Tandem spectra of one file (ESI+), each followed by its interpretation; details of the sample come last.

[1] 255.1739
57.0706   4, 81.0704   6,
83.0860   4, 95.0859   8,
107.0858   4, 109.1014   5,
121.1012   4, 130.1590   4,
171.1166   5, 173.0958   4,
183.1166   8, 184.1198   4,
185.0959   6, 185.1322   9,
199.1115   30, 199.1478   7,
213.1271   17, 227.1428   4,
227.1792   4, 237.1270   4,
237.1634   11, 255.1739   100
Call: Low-mass fragments fit 171.1166 C13H15+, 130.1590 C8H20N+, 121.1012 C9H13+, 109.1014 C8H13+, 107.0858 C8H11+, 95.0859 C7H11+. Retention time: 51.3 min.

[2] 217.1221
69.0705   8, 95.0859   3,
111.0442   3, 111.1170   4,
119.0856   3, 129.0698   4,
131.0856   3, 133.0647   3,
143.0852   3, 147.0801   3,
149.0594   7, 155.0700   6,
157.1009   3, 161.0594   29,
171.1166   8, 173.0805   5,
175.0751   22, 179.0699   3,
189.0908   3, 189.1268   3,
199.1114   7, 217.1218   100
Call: Low-mass fragments fit 171.1166 C13H15+, 157.1009 C12H13+, 143.0852 C11H11+, 131.0856 C10H11+, 129.0698 C10H9+, 119.0856 C9H11+, 111.1170 C8H15+, 111.0442 C6H7O2+, 95.0859 C7H11+. Retention time: 51.3 min.

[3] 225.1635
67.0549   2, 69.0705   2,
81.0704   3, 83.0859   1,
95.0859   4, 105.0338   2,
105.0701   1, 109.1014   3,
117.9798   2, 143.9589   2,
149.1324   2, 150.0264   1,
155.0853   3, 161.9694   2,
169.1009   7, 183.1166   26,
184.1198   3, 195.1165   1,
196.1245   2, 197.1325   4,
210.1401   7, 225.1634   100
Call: Low-mass fragments fit 169.1009 C13H13+, 155.0853 C12H11+, 109.1014 C8H13+, 95.0859 C7H11+. Retention time: 51.2 min.

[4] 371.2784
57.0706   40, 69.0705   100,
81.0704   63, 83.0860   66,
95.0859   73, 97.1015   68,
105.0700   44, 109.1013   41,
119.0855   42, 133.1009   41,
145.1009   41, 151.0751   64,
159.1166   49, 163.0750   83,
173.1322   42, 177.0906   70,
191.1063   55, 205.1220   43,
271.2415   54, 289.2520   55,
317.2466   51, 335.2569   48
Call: Low-mass fragments fit 159.1166 C12H15+, 151.0751 C9H11O2+, 145.1009 C11H13+, 133.1009 C10H13+, 119.0855 C9H11+, 109.1013 C8H13+, 105.0700 C8H9+, 97.1015 C7H13+, 95.0859 C7H11+. Retention time: 51.3 min.

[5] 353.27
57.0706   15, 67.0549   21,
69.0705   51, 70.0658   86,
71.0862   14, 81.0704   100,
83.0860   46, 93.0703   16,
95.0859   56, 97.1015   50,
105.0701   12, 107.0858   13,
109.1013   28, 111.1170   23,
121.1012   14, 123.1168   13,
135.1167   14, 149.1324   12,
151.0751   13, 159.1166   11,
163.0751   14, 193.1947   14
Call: Low-mass fragments fit 151.0751 C9H11O2+, 149.1324 C11H17+, 135.1167 C10H15+, 123.1168 C9H15+, 121.1012 C9H13+, 111.1170 C8H15+, 109.1013 C8H13+, 107.0858 C8H11+, 105.0701 C8H9+, 97.1015 C7H13+, 95.0859 C7H11+, 93.0703 C7H9+. Retention time: 51.4 min.

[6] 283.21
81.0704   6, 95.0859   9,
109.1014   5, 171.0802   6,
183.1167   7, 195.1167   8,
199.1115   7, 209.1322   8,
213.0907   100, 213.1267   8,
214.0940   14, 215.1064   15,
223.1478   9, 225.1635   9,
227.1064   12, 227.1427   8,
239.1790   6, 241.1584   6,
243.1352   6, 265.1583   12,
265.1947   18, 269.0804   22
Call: Low-mass fragments fit 109.1014 C8H13+, 95.0859 C7H11+. Retention time: 51.4 min.

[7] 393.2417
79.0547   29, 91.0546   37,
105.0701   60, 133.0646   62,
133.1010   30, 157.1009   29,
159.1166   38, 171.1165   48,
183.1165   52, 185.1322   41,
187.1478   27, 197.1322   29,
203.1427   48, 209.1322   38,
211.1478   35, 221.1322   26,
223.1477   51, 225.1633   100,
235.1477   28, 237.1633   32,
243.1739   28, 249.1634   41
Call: Low-mass fragments fit 171.1165 C13H15+, 159.1166 C12H15+, 157.1009 C12H13+, 133.1010 C10H13+, 105.0701 C8H9+, 91.0546 C7H7+. Possible markers: 91.0546 (benzyl or tropylium). Retention time: 51.4 min.

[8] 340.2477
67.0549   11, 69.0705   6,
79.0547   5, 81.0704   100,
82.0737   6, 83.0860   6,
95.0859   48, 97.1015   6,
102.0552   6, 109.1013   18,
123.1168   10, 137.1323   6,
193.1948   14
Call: Low-mass fragments fit 137.1323 C10H17+, 123.1168 C9H15+, 109.1013 C8H13+, 102.0552 C4H8NO2+, 97.1015 C7H13+, 95.0859 C7H11+. Retention time: 51.3 min.

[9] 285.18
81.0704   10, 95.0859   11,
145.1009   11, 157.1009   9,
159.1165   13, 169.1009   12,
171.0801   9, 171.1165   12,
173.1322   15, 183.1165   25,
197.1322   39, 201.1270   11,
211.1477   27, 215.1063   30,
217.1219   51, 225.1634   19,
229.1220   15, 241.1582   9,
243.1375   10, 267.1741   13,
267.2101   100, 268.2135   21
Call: Low-mass fragments fit 95.0859 C7H11+. Retention time: 51.3 min.

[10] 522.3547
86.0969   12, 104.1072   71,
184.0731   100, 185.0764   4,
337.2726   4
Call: Low-mass fragments fit 104.1072 C5H14NO+. Possible markers: 104.1072 (choline). Retention time: 51.4 min.

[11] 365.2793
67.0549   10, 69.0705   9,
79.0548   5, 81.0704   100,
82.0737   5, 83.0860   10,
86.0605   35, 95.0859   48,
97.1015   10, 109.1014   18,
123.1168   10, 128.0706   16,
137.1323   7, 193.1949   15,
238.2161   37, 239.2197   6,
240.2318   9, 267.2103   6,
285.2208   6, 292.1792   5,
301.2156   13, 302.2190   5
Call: Low-mass fragments fit 137.1323 C10H17+, 128.0706 C6H10NO2+, 123.1168 C9H15+, 109.1014 C8H13+, 97.1015 C7H13+, 95.0859 C7H11+. Retention time: 51.3 min.

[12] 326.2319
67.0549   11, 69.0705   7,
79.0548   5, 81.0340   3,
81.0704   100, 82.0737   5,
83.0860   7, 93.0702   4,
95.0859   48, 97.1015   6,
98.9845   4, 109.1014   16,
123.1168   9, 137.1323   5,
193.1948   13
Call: Low-mass fragments fit 137.1323 C10H17+, 123.1168 C9H15+, 109.1014 C8H13+, 97.1015 C7H13+, 95.0859 C7H11+. Retention time: 51.4 min.

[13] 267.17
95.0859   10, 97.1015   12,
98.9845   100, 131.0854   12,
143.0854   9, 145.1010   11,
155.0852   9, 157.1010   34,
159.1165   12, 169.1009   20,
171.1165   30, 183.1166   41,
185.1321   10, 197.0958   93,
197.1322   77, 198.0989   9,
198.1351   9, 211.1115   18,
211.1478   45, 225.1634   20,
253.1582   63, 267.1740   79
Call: Low-mass fragments fit 171.1165 C13H15+, 159.1165 C12H15+, 157.1010 C12H13+, 145.1010 C11H13+, 143.0854 C11H11+, 131.0854 C10H11+, 97.1015 C7H13+, 95.0859 C7H11+. Retention time: 51.3 min.

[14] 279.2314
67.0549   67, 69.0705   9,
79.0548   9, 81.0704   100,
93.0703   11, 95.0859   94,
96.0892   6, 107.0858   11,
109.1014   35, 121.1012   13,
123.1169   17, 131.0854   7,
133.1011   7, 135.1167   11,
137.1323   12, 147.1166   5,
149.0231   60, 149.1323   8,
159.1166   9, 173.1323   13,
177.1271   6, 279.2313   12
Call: Low-mass fragments fit 149.1323 C11H17+, 147.1166 C11H15+, 137.1323 C10H17+, 135.1167 C10H15+, 133.1011 C10H13+, 123.1169 C9H15+, 121.1012 C9H13+, 109.1014 C8H13+, 107.0858 C8H11+, 95.0859 C7H11+. Retention time: 51.3 min.

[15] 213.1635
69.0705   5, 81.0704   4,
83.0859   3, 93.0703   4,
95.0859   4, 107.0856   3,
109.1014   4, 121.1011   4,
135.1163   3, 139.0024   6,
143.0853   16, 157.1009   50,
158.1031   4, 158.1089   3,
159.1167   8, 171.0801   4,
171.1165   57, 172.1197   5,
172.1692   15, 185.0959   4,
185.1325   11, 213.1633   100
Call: Low-mass fragments fit 171.1165 C13H15+, 159.1167 C12H15+, 157.1009 C12H13+, 143.0853 C11H11+, 135.1163 C10H15+, 121.1011 C9H13+, 109.1014 C8H13+, 107.0856 C8H11+, 95.0859 C7H11+. Retention time: 51.5 min.

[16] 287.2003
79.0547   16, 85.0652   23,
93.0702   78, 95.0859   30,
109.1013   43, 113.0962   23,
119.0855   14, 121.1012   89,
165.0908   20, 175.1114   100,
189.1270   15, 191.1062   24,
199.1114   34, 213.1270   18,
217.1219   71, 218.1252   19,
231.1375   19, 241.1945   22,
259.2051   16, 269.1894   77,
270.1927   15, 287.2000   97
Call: Low-mass fragments fit 165.0908 C10H13O2+, 121.1012 C9H13+, 119.0855 C9H11+, 113.0962 C7H13O+, 109.1013 C8H13+, 95.0859 C7H11+, 93.0702 C7H9+. Retention time: 51.3 min.

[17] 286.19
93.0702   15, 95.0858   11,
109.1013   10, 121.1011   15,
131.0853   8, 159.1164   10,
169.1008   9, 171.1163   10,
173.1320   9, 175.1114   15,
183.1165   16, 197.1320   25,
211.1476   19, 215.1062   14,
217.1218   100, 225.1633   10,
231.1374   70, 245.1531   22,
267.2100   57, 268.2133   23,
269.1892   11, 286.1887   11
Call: Best ion formula, uncertain: C19H25O2+. The selected precursor is its M+1 isotope peak. Retention time: 51.3 min.

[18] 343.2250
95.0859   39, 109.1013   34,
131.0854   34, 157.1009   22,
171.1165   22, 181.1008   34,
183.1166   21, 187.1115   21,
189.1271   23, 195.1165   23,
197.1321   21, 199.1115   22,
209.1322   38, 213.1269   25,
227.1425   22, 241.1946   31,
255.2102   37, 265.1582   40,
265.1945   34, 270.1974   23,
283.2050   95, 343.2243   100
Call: Low-mass fragments fit 171.1165 C13H15+, 157.1009 C12H13+, 131.0854 C10H11+, 109.1013 C8H13+, 95.0859 C7H11+. Retention time: 51.3 min.

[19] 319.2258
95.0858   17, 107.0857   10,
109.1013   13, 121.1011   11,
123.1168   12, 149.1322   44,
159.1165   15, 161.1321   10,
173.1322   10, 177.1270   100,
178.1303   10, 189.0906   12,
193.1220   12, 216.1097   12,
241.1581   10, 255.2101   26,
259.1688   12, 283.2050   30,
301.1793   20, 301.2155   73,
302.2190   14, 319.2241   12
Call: Low-mass fragments fit 173.1322 C13H17+, 161.1321 C12H17+, 159.1165 C12H15+, 149.1322 C11H17+, 123.1168 C9H15+, 121.1011 C9H13+, 109.1013 C8H13+, 107.0857 C8H11+, 95.0858 C7H11+. Retention time: 51.3 min.

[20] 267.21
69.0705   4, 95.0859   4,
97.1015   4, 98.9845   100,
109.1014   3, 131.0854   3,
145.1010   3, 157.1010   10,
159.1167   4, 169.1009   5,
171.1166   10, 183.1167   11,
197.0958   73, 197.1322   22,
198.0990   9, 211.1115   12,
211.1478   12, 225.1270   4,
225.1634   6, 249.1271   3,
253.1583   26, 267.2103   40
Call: Low-mass fragments fit 171.1166 C13H15+, 157.1010 C12H13+. Retention time: 51.3 min.

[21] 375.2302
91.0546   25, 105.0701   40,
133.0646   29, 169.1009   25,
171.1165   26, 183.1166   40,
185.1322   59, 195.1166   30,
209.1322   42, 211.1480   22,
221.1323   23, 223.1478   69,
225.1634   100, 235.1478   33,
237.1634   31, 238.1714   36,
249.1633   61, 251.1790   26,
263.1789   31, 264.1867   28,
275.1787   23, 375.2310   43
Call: Likely calcium adduct ion: CaC17H37NO5+. Retention time: 51.4 min.

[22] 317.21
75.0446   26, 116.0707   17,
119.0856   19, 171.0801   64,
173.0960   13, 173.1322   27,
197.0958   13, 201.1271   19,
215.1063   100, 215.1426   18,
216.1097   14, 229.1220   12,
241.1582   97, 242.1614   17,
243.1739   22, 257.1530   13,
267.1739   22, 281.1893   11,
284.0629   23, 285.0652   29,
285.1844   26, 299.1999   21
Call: Low-mass fragments fit 173.1322 C13H17+, 119.0856 C9H11+, 116.0707 C5H10NO2+. Retention time: 51.4 min.

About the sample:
Organism or sample type: Aspergillus wentii
Instrument: Q Exactive
Dataset: FAC-MS A terreus
